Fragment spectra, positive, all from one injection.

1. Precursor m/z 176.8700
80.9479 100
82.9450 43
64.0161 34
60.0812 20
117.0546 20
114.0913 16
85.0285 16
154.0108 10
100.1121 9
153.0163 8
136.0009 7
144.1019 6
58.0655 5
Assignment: Reads as inorganic or metal-containing ion. A better scan would help confirm this. (p = 0.78). RT = 0.3 min

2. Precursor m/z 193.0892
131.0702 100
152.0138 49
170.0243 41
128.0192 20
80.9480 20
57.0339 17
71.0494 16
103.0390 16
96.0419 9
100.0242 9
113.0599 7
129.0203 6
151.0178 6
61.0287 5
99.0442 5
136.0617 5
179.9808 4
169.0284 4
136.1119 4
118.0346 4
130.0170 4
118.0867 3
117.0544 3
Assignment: Ion C8H17O3S+, likely [M]+ of C8H17O3S; structure open. A better scan would help confirm this. (p = 0.76). RT = 0.4 min.
Fragment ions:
- 57.0339: C3H5O+ (C5H12O2S lost)
- 61.0287: C2H5O2+ (C6H12OS lost)
- 71.0494: C4H7O+ (C4H10O2S lost)
- 99.0442: C5H7O2+ (C3H10OS lost)
- 103.0390: C4H7O3+ (C4H10S lost)
- 113.0599: C6H9O2+ (C2H8OS lost)
- 131.0702: C6H11O3+ (C2H6S lost)

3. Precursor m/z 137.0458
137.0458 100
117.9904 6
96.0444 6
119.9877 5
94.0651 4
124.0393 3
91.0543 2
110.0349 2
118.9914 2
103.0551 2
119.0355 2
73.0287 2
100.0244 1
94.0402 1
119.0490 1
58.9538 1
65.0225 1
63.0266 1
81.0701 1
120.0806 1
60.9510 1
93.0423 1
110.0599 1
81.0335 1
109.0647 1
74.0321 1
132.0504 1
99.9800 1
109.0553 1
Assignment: Ion C5H5N4O+, likely [M+H]+ of C5H4N4O; structure open. RT = 0.4 min

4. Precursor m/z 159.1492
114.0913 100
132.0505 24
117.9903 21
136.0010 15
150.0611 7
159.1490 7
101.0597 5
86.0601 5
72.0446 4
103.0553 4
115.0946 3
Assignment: Ion C8H19N2O+, likely [M+H]+ of C8H18N2O; structure open. (p = 0.89). RT = 0.4 min.
Fragment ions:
- 72.0446: C3H6NO+ (C5H13N lost)
- 86.0601: C4H8NO+ (C4H11N lost)
- 114.0913: C6H12NO+ (C2H7N lost)
- 159.1490: C8H19N2O+ (precursor)

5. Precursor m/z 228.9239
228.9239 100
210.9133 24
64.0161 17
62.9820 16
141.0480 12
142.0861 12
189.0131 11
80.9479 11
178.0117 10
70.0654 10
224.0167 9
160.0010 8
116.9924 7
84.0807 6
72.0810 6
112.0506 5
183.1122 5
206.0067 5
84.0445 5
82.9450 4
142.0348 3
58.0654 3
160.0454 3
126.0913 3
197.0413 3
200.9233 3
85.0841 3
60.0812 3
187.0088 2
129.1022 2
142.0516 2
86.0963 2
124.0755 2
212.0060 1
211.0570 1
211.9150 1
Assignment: Neutral losses: H2O to 210.9133. Formula: undetermined. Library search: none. RT = 0.4 min

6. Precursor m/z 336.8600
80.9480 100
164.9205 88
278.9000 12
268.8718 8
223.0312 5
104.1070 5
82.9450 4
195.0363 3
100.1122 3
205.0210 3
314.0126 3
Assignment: Reads as inorganic or metal-containing ion. (p = 0.80). RT = 0.4 min

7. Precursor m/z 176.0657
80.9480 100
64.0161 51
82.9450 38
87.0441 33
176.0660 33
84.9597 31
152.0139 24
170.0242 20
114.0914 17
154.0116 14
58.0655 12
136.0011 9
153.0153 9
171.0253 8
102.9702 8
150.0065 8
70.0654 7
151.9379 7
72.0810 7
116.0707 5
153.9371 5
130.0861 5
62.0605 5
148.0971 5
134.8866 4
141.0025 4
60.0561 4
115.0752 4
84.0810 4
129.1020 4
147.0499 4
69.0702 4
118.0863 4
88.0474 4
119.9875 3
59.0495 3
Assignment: Best ion formula, uncertain: C5H10N3O4+. Possibly formed in the source. Much of the strong signal is not assigned to this ion. RT = 0.4 min

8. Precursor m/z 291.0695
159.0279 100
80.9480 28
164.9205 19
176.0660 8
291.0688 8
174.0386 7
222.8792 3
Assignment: [M+Na]+ of C10H12N4O5; best candidate, uncertain: Inosine, O=c1nc[nH]c2c1ncn2C1OC(CO)C(O)C1O. Class: Purine nucleosides. (p = 0.68). RT = 0.4 min.
Fragment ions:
- 159.0279: C5H4N4NaO+ (C5H8O4 lost)
- 176.0660: C5H10N3O4+ (C5H2NNaO lost)
- 291.0688: C10H12N4NaO5+ (precursor)
Possible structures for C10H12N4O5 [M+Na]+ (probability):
- Inosine, O=c1nc[nH]c2c1ncn2C1OC(CO)C(O)C1O, p=0.68
- Allopurinol riboside, OCC1OC(n2ncc3c(O)ncnc32)C(O)C1O, p=0.06
- not listed, p=0.26

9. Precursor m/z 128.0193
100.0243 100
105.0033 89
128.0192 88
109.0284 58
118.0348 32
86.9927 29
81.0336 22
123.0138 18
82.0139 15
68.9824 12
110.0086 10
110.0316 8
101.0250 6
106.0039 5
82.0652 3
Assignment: Likely magnesium adduct ion: MgC3H6NO3+. (p = 0.73). RT = 0.4 min

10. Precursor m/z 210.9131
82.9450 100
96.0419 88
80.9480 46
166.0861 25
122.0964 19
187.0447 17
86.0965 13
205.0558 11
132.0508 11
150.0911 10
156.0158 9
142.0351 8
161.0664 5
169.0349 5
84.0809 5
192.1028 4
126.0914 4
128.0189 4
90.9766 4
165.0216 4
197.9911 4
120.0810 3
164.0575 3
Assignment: Formula: undetermined. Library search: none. RT = 0.4 min

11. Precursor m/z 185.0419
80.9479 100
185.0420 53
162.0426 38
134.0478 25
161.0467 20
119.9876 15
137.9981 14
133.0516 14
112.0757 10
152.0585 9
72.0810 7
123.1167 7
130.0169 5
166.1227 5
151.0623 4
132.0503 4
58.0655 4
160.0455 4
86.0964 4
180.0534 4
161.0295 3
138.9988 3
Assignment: Best ion formula, uncertain: C12H9S+. RT = 0.4 min

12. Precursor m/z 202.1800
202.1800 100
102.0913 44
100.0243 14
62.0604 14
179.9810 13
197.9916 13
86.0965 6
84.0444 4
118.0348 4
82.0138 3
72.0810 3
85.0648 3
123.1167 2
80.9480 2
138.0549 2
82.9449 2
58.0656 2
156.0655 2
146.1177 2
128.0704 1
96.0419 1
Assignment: [M+H]+ of C11H23NO2; best candidate, uncertain: 4-Hydroxy-1-(2-hydroxyethyl)-2,2,6,6-tetramethylpiperidine, CC1(C)CC(O)CC(C)(C)N1CCO. A better scan would help confirm this. (p = 0.56). RT = 0.4 min.
Fragment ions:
- 62.0604: C2H8NO+ (C9H16O lost)
- 72.0810: C4H10N+ (C7H14O2 lost)
- 84.0444: C4H6NO+ (C7H18O lost)
- 85.0648: C5H9O+ (C6H15NO lost)
- 86.0965: C5H12N+ (C6H12O2 lost)
- 102.0913: C5H12NO+ (C6H12O lost)
- 123.1167: C9H15+ (C2H9NO2 lost)
- 202.1800: C11H24NO2+ (precursor)
Possible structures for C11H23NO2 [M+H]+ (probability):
- 4-Hydroxy-1-(2-hydroxyethyl)-2,2,6,6-tetramethylpiperidine, CC1(C)CC(O)CC(C)(C)N1CCO, p=0.56
- not listed, p=0.44

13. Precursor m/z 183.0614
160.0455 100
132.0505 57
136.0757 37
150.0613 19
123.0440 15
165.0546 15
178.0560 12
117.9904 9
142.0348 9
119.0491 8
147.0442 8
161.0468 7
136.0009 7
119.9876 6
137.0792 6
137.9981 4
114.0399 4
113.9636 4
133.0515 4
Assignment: Formula: undetermined. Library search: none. RT = 0.4 min

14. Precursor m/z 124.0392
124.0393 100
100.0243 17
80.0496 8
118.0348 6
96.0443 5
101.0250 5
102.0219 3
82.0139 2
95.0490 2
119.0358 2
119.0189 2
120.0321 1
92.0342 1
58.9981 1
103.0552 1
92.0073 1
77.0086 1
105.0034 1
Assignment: Ion formula C6H6NO2+; adduct and structure open. RT = 0.4 min

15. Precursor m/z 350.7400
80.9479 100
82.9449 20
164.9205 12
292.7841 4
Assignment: Reads as inorganic or metal-containing ion. (p = 0.80). RT = 0.3 min

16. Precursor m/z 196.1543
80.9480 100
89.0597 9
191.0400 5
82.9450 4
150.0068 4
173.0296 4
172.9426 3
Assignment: Ion formula C8H22NO4+; adduct and structure open. A better scan would help confirm this. Much of the strong signal is not assigned to this ion. RT = 0.4 min

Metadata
Source given for the study: environmental samples
MS platform: Q Exactive
Preparation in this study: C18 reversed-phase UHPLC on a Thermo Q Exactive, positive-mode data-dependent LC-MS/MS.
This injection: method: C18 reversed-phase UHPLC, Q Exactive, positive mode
Dataset: EMP 500 Metabolomics
